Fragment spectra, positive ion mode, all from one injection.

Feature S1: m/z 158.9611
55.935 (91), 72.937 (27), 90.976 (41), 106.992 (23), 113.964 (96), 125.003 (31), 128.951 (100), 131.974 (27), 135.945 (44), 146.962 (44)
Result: Likely inorganic or metal-containing ion. Confidence 0.80. RT 0.1 min.

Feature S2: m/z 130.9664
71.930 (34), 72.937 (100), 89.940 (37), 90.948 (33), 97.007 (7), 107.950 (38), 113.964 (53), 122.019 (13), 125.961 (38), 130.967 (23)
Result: Likely inorganic or metal-containing ion. Confidence 0.80. RT 0.1 min.

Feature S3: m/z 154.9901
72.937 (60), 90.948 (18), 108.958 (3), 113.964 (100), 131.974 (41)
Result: Likely inorganic or metal-containing ion. Confidence 0.80. RT 0.1 min.

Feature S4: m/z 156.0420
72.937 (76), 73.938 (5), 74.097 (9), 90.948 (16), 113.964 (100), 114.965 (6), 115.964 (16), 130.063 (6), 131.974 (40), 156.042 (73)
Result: Likely inorganic or metal-containing ion. This scan alone may not settle the call. Confidence 0.78. RT 0.1 min.

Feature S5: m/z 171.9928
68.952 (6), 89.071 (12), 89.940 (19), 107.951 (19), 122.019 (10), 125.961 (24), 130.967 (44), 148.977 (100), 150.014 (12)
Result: Likely inorganic or metal-containing ion. Confidence 0.80. RT 0.2 min.

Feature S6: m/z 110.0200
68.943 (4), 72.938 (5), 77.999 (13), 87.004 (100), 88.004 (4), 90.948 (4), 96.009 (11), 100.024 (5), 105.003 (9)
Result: Probably not a sample metabolite as such: magnesium adduct ion, MgC2H4N3O+. Confidence 0.92. RT 0.2 min.

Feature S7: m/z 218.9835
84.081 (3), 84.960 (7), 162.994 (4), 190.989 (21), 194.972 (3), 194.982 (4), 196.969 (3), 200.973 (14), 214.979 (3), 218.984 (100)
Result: Tentative composition C7H4N2NaO3S+. The call may need more than this one scan. Confidence 0.69. RT 0.2 min.
Fragment ions: 162.994 C5H4N2NaOS+ (loss of C2O2); 190.989 C6H4N2NaO2S+ (loss of CO); 218.984 precursor

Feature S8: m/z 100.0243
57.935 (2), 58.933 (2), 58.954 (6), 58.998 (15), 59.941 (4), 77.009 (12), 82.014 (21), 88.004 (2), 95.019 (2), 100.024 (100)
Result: Probably not a sample metabolite as such: magnesium adduct ion, MgC2H6NO2+. Confidence 0.88. RT 0.2 min.

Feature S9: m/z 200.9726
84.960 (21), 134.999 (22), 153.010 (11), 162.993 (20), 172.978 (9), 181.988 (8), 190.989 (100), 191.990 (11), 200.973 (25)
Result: Probably not a sample metabolite as such: magnesium adduct ion, MgC8H3NO2S+. Confidence 0.62. RT 0.2 min.

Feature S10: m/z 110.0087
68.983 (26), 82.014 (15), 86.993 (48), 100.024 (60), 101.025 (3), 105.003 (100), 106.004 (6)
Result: Probably not a sample metabolite as such: magnesium adduct ion, MgC3H4NO2+. Confidence 0.96. RT 0.2 min.

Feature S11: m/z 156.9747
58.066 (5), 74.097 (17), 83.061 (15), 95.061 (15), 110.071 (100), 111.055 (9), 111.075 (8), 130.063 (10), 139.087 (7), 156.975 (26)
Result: No confident formula. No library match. RT 0.3 min.

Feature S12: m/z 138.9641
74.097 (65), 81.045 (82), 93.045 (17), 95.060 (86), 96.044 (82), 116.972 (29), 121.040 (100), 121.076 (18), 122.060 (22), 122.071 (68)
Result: No confident formula. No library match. RT 0.3 min.

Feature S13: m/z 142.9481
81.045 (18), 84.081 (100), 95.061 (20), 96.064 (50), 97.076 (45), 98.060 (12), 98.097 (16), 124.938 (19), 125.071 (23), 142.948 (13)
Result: Neutral losses: H2O to 124.938. No confident formula. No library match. RT 0.3 min.

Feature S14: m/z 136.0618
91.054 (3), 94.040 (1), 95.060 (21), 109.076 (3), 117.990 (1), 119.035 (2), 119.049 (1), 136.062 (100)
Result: Ion formula C5H6N5+; adduct and structure open. RT 0.3 min.

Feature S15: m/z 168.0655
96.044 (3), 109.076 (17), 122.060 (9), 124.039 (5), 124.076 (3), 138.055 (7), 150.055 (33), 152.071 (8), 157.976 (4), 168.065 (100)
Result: Likely formula C8H9NO3 ([M+H]+, ion C8H10NO3+). Confidence 0.77. RT 0.3 min.
Fragment ions: 96.044 C5H6NO+ (loss of C3H4O2); 122.060 C7H8NO+ (loss of CH2O2); 124.039 C6H6NO2+ (loss of C2H4O); 124.076 C7H10NO+ (loss of CO2); 138.055 C7H8NO2+ (loss of CH2O); 150.055 C8H8NO2+ (loss of H2O); 168.065 precursor

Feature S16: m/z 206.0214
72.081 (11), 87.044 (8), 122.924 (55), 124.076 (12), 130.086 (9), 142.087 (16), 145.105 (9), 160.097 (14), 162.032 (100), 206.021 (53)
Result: Ion formula C8H9KNO3+; adduct and structure open. Another ion of the same compound would help confirm this. RT 0.3 min.

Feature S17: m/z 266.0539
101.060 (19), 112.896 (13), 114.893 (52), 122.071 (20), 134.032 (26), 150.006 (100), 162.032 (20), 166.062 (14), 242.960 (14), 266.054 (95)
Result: Tentatively Deoxycytidine, N=c1ccn(C2CC(O)C(CO)O2)c(O)n1 (C9H13N3O4, [M+K]+). Confidence 0.56. RT 0.3 min.
Fragment ions: 101.060 C5H9O2+; 122.071 C6H8N3+; 150.006 C4H5KN3O+; 162.032 C7H9KNO+; 166.062 C7H8N3O2+ (loss of C2H5KO2); 266.054 precursor
Ranked candidates for C9H13N3O4 [M+K]+: Deoxycytidine, N=c1ccn(C2CC(O)C(CO)O2)c(O)n1 0.56; none of these 0.44

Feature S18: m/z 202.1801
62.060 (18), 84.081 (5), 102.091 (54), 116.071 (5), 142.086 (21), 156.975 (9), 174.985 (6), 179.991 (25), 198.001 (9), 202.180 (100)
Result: Likely 4-Hydroxy-1-(2-hydroxyethyl)-2,2,6,6-tetramethylpiperidine, CC1(C)CC(O)CC(C)(C)N1CCO or a close isomer (C11H23NO2, [M+H]+). Confidence 0.71. RT 0.3 min.
Fragment ions: 62.060 C2H8NO+; 84.081 C5H10N+; 102.091 C5H12NO+; 116.071 C5H10NO2+ (loss of C6H14); 202.180 precursor
Ranked candidates for C11H23NO2 [M+H]+: 4-Hydroxy-1-(2-hydroxyethyl)-2,2,6,6-tetramethylpiperidine, CC1(C)CC(O)CC(C)(C)N1CCO 0.44; 1-(2-hydroxyethyl)-2,2,5,5-tetramethylpiperidin-4-ol, CC1(C)CN(CCO)C(C)(C)CC1O 0.07; 2,2-diethyl-1-hydroxy-6,6-dimethylpiperidin-4-ol, CCC1(CC)CC(O)CC(C)(C)N1O 0.03; 1-hydroxy-2,2,6-trimethyl-6-propylpiperidin-4-ol, CCCC1(C)CC(O)CC(C)(C)N1O 0.03; none of these 0.43

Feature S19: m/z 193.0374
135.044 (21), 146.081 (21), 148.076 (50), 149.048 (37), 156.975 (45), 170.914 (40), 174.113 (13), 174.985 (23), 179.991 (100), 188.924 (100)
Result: Ion formula C7H10KN2O2+; adduct and structure open. Another ion of the same compound would help confirm this. Some main peaks are unassigned, so the spectrum may be mixed. RT 0.3 min.

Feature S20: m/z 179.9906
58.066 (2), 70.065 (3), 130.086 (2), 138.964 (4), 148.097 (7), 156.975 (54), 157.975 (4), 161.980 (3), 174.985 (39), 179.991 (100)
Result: Likely inorganic or metal-containing ion. Confidence 0.80. RT 0.3 min.

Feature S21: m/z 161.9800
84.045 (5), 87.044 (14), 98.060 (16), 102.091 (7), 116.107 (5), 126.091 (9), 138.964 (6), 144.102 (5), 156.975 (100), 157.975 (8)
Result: No confident formula. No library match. RT 0.3 min.

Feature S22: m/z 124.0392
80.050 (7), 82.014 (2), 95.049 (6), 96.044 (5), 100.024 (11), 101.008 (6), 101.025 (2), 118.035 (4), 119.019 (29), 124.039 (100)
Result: Ion formula C6H6NO2+; adduct and structure open. RT 0.3 min.

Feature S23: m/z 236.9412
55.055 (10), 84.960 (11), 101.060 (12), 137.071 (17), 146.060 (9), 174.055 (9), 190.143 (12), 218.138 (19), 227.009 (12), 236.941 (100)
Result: Likely inorganic or metal-containing ion. This scan alone may not settle the call. Confidence 0.78. RT 0.3 min.

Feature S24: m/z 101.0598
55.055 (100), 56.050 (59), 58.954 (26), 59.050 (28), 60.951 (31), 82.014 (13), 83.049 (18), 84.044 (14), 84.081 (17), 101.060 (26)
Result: Neutral losses: H2O to 83.049, C2H2O to 59.050, CH2O2 to 55.055. Small ions: 83.049 C5H7O+, 59.050 C3H7O+, 56.050 C3H6N+. No confident formula. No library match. RT 0.3 min.

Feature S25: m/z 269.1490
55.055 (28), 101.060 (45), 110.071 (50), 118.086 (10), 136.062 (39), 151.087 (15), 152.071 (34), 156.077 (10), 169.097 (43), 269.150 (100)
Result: Tentative composition C13H21N2O4+. Another ion of the same compound would help confirm this. Confidence 0.61. RT 0.4 min.
Fragment ions: 55.055 C4H7+; 101.060 C5H9O2+; 118.086 C5H12NO2+; 151.087 C8H11N2O+; 152.071 C8H10NO2+; 169.097 C8H13N2O2+; 269.150 precursor

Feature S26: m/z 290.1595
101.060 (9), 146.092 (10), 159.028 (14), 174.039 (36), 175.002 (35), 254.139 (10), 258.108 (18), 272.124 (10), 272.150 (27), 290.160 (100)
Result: Tentative composition C13H24NO6+. Confidence 0.59. RT 0.4 min.
Fragment ions: 101.060 C5H9O2+; 159.028 C6H7O5+; 174.039 C6H8NO5+; 254.139 C13H20NO4+ (loss of 2 H2O); 272.150 C13H22NO5+ (loss of H2O); 290.160 precursor

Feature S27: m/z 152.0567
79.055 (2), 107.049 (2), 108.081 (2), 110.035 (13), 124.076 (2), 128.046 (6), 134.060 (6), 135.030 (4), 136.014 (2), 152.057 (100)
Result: Ion formula C5H6N5O+; adduct and structure open. RT 0.4 min.

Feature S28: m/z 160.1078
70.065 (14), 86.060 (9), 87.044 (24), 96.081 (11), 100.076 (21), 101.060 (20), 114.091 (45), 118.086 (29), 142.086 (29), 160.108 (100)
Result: Ion formula C6H14N3O2+; adduct and structure open. Confidence 1.00. RT 0.4 min.
Fragment ions: 70.065 C4H8N+ (loss of C2H6N2O2); 86.060 C4H8NO+ (loss of C2H6N2O); 87.044 C4H7O2+ (loss of C2H7N3); 100.076 C5H10NO+ (loss of CH4N2O); 101.060 C5H9O2+ (loss of CH5N3); 118.086 C5H12NO2+ (loss of CH2N2); 160.108 precursor

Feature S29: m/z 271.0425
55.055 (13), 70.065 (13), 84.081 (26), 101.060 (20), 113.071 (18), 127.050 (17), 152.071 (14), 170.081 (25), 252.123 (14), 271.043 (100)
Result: Small ions: 101.060 C5H9O2+, 70.065 C4H8N+. No confident formula. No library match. RT 0.4 min.

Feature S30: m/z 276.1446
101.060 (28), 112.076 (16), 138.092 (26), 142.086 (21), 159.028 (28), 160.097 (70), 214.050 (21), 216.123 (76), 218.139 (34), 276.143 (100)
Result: Ion formula C12H22NO6+; adduct and structure open. This scan alone may not settle the call. Confidence 0.96. RT 0.4 min.
Fragment ions: 101.060 C5H9O2+; 112.076 C6H10NO+; 138.092 C8H12NO+; 142.086 C7H12NO2+; 159.028 C6H7O5+; 160.097 C7H14NO3+; 216.123 C10H18NO4+ (loss of C2H4O2); 218.139 C10H20NO4+ (loss of C2H2O2); 276.143 precursor
Ranked candidates for C12H23NO7 [M+H-H2O]+: CC(C)CC(NC(C=O)C(O)C(O)C(O)CO)C(=O)O 0.23; CC(C)CC(NCC(=O)C(O)C(O)C(O)CO)C(=O)O 0.05; none of these 0.72

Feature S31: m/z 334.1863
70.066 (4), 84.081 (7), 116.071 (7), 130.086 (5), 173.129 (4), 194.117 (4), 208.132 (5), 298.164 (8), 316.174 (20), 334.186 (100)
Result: Tentative composition C15H28NO7+. Confidence 0.79. RT 0.4 min.
Fragment ions: 70.066 C4H8N+; 84.081 C5H10N+; 116.071 C5H10NO2+; 130.086 C6H12NO2+; 208.132 C12H18NO2+; 298.164 C15H24NO5+ (loss of 2 H2O); 334.186 precursor

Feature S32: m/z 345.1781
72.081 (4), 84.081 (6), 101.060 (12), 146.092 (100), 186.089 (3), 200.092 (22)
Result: Small ions: 146.092 C5H12N3O2+, 101.060 C5H9O2+, 84.081 C5H10N+. No confident formula. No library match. RT 0.4 min.

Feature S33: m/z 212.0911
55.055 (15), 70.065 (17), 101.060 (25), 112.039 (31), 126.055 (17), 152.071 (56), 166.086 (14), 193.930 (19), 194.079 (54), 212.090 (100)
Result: Likely formula C10H13NO4 ([M+H]+, ion C10H14NO4+). Confidence 0.75. RT 0.4 min.
Fragment ions: 55.055 C4H7+; 70.065 C4H8N+; 101.060 C5H9O2+; 112.039 C5H6NO2+; 126.055 C6H8NO2+ (loss of C4H6O2); 152.071 C8H10NO2+ (loss of C2H4O2); 166.086 C9H12NO2+ (loss of CH2O2); 212.090 precursor

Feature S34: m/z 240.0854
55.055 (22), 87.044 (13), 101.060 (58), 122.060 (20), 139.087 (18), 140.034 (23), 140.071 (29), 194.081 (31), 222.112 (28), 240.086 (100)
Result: Likely formula C11H13NO5 ([M+H]+, ion C11H14NO5+). Confidence 0.78. RT 0.4 min.
Fragment ions: 55.055 C4H7+; 87.044 C4H7O2+; 101.060 C5H9O2+; 122.060 C7H8NO+; 140.034 C6H6NO3+; 140.071 C7H10NO2+; 194.081 C10H12NO3+ (loss of CH2O2); 240.086 precursor

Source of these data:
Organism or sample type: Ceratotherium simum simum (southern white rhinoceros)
MS platform: Q Exactive
Study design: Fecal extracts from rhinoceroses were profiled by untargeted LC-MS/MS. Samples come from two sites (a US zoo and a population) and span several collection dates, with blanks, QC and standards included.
Sample metadata: extract: methanol-water (1:1); sex: female; material: feces; latitude and longitude as deposited: 32.88 N, 117.23 W; method: C18 reverse phase, positive ESI, Q Exactive; health: healthy; setting: zoo
Data set: SD Zoo - Rhino fecal samples 2019
